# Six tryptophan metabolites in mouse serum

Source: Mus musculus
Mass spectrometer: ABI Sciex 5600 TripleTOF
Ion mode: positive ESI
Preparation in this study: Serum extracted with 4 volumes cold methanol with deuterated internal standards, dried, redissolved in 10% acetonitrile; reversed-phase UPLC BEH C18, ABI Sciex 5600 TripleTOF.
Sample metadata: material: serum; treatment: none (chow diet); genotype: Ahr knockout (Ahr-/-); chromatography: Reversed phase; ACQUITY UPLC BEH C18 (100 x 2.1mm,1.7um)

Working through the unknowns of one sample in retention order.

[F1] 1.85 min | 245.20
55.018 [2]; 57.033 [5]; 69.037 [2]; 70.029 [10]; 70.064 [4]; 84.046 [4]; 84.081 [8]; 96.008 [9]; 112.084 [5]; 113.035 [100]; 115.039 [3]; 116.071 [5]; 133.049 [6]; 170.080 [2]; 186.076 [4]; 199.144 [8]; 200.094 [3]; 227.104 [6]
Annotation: Reads as inorganic or metal-containing ion. This scan alone may not settle the call.

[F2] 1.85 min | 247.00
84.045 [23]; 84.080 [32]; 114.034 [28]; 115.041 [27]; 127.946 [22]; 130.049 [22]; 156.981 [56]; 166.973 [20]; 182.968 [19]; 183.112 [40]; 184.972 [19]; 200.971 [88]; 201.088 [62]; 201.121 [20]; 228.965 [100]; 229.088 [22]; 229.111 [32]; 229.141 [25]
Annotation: Reads as inorganic or metal-containing ion. This scan alone may not settle the call.

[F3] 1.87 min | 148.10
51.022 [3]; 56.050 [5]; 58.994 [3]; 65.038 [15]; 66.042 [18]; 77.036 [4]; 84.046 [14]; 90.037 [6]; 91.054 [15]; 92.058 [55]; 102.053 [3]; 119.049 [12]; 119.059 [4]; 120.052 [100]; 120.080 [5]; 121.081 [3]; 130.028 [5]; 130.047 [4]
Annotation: Reads as inorganic or metal-containing ion. This scan alone may not settle the call. The spectrum may be mixed.

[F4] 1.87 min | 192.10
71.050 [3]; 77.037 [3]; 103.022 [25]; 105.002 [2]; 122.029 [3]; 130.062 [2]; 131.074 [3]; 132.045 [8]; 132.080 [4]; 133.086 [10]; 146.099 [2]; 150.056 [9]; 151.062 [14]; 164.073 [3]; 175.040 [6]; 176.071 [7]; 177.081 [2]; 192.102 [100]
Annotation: Reads as inorganic or metal-containing ion. This scan alone may not settle the call. The spectrum may be mixed.

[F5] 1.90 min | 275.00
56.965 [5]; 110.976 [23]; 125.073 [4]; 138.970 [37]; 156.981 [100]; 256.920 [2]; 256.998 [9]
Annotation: Reads as inorganic or metal-containing ion.

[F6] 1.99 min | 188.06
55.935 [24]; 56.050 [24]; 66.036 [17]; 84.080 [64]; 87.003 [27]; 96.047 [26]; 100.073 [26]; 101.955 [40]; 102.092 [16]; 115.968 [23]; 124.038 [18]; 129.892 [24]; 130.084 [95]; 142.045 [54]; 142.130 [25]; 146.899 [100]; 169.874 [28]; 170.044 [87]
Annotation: Reads as inorganic or metal-containing ion. This scan alone may not settle the call.

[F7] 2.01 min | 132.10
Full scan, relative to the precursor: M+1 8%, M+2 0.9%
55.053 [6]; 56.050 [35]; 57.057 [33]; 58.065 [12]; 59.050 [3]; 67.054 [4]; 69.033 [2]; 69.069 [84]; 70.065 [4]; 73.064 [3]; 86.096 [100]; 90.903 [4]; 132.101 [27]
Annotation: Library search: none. No formula scored well. Small ions: 69.069 C5H9+, 58.065 C3H8N+, 56.050 C3H6N+.

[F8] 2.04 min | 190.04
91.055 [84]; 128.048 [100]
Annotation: Reads as inorganic or metal-containing ion. This scan alone may not settle the call.

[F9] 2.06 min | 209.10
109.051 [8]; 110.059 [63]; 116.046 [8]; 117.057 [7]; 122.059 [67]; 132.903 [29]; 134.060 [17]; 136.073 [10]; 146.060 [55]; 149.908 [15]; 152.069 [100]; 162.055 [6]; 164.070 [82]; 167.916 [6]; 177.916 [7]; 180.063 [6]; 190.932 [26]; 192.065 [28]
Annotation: Reads as inorganic or metal-containing ion. This scan alone may not settle the call.

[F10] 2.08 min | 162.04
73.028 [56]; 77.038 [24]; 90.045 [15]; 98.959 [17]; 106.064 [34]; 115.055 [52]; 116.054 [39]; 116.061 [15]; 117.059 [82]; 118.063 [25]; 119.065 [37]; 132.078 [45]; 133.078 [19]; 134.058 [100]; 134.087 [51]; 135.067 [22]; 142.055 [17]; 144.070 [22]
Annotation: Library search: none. No formula scored well.

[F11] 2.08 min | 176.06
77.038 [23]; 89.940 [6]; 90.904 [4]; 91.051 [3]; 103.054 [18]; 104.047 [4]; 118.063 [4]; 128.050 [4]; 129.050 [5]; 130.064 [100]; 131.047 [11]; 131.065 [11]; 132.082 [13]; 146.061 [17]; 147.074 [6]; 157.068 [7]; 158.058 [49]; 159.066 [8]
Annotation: Reads as inorganic or metal-containing ion. This scan alone may not settle the call.

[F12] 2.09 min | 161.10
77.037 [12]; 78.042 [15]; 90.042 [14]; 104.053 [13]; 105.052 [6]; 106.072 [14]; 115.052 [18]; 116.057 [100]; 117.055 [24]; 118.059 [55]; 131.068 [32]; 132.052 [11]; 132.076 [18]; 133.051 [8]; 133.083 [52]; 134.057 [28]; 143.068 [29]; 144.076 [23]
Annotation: Reads as inorganic or metal-containing ion. This scan alone may not settle the call.

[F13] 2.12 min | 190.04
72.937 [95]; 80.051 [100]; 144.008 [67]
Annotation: Reads as inorganic or metal-containing ion. This scan alone may not settle the call.

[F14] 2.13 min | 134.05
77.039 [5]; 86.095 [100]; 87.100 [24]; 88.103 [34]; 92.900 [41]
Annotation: Reads as inorganic or metal-containing ion. This scan alone may not settle the call. The spectrum may be mixed.

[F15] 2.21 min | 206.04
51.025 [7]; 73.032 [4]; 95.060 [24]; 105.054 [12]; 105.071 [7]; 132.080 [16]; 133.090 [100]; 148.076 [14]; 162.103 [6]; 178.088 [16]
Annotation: Reads as inorganic or metal-containing ion. This scan alone may not settle the call.

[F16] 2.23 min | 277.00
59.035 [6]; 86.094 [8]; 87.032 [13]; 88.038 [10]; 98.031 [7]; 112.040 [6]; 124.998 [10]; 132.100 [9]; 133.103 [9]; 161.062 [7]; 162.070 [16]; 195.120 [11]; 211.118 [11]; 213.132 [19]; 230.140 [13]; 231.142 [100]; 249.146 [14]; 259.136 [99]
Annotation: Reads as inorganic or metal-containing ion. This scan alone may not settle the call.

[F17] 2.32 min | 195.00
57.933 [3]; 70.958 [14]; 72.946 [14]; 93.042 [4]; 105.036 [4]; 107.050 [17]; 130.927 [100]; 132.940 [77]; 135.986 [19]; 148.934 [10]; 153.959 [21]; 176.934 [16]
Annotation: Reads as inorganic or metal-containing ion. The spectrum may be mixed.

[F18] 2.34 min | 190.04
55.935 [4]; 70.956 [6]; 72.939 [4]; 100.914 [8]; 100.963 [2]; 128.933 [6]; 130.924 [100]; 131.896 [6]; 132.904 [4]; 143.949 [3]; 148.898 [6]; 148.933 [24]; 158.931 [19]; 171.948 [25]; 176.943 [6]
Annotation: Reads as inorganic or metal-containing ion.

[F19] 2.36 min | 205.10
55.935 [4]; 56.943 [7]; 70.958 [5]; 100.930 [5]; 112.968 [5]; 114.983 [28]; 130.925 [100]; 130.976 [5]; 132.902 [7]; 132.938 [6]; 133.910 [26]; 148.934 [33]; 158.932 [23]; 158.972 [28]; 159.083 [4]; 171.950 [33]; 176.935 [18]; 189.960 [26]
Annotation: Reads as inorganic or metal-containing ion.

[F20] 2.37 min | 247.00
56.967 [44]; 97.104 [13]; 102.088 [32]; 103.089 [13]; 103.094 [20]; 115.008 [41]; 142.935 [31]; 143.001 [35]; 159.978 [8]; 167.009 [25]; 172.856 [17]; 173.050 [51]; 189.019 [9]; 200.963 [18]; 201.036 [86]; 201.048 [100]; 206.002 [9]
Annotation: Reads as inorganic or metal-containing ion. This scan alone may not settle the call.

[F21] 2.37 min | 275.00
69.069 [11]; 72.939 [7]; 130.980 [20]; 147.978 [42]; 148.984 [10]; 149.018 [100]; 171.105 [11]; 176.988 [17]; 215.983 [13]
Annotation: Reads as inorganic or metal-containing ion. This scan alone may not settle the call.

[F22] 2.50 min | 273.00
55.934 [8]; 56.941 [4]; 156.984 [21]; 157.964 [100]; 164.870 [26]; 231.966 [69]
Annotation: Reads as inorganic or metal-containing ion.

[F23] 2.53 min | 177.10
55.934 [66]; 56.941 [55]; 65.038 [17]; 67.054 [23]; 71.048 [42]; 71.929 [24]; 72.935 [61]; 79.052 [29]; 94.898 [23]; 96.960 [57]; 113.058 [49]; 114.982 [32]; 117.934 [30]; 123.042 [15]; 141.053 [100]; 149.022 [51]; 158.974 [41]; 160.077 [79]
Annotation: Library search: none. No formula scored well. Small ions: 67.054 C5H7+. The spectrum may be mixed.

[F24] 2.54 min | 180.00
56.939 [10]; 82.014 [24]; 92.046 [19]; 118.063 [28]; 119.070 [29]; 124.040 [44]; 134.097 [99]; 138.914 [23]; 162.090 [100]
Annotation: Reads as inorganic or metal-containing ion. This scan alone may not settle the call.

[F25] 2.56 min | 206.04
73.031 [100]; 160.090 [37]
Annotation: Reads as inorganic or metal-containing ion. This scan alone may not settle the call.
